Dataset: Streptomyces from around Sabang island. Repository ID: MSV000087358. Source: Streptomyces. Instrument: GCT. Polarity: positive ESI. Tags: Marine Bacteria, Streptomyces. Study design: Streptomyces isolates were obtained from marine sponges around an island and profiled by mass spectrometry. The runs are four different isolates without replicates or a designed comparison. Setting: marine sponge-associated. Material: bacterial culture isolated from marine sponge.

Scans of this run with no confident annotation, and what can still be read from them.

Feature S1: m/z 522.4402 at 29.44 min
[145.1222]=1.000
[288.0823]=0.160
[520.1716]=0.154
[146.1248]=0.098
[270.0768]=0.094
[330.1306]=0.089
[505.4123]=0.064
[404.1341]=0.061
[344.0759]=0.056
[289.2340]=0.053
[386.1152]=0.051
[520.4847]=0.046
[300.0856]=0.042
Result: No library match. Formula candidates: C28H60NO7+ (32% of fragment height).

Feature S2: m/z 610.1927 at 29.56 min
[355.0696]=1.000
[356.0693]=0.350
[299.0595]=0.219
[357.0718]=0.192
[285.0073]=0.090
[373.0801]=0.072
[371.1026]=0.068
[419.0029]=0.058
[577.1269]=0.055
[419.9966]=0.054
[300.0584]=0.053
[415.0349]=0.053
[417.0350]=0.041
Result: Likely siloxane background ion. Confidence 0.95.

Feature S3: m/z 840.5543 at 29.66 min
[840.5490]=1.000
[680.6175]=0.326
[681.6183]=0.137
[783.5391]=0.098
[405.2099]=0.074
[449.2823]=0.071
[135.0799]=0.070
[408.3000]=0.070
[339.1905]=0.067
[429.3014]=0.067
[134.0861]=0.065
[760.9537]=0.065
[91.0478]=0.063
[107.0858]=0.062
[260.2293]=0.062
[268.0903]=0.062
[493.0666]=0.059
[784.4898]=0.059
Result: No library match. No formula scored well. Mass differences fit C4H8 to 784.4898. By mass alone: 107.0858 C8H11+.

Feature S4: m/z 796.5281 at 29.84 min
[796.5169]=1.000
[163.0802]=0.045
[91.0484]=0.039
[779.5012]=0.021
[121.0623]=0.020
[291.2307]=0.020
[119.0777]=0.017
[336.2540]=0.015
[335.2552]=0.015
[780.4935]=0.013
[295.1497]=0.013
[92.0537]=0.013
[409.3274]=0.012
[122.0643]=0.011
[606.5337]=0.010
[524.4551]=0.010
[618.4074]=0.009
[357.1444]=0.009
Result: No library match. No formula scored well. Mass differences fit NH3 to 779.5012.

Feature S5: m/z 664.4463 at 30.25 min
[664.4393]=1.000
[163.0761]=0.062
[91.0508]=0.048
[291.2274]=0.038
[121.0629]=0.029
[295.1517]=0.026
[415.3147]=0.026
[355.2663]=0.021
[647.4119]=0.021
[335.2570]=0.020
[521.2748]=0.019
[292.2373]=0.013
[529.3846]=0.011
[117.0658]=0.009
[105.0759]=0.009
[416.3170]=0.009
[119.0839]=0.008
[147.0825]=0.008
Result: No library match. No formula scored well. By mass alone: 117.0658 C4H9N2O2+.

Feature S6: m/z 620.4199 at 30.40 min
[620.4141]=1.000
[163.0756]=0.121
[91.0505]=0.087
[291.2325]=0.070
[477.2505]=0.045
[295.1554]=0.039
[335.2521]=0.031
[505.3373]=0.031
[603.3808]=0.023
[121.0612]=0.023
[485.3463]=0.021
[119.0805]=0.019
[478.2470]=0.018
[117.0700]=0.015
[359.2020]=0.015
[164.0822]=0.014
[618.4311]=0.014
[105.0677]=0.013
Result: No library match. No formula scored well. By mass alone: 117.0700 C9H9+.

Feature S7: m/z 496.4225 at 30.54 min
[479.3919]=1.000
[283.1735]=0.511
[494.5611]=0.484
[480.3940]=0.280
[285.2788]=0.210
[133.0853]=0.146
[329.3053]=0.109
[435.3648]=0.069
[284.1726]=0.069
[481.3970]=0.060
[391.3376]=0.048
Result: C26H58NO7+; most likely C26H54O7 as [M+NH4]+. No structure assigned.

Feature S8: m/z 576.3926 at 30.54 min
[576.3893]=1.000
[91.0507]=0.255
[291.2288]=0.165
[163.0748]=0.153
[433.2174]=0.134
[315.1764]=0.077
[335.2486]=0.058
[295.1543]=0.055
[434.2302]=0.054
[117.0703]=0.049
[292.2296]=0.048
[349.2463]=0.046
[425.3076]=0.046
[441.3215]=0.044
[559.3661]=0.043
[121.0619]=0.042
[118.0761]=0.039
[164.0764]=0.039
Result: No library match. Formula candidates: C28H54N3O9+ (78% of fragment height). Mass differences fit NH3 to 559.3661. By mass alone: 117.0703 C9H9+.
